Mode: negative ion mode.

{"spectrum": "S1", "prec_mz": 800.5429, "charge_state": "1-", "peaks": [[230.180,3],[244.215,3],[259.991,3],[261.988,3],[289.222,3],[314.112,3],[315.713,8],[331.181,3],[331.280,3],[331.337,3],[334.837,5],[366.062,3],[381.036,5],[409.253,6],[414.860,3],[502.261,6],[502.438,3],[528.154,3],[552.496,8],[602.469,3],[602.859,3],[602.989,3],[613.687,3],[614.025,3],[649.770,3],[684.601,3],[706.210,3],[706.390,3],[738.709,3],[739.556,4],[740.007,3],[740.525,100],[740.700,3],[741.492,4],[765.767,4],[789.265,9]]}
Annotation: Probably PE 36:3, C41H76NO8P, as [M+CH3COO]-. Confidence 0.74. Retention time: 93.6 min. CE 35.
Peaks:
  m/z 740.525 C41H75NO8P- (loss of C2H4O2)

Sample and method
Listed for the study as a whole: Petroselinum crispum, blank sample
Acquired on: LTQ-FT (Thermo Fisher Scientific)
Sample metadata: tissue: shoot; treatment: greenhouse grown, 34S labeled; cultivar: Paramount
Dataset: LC-MS analysis of parsley
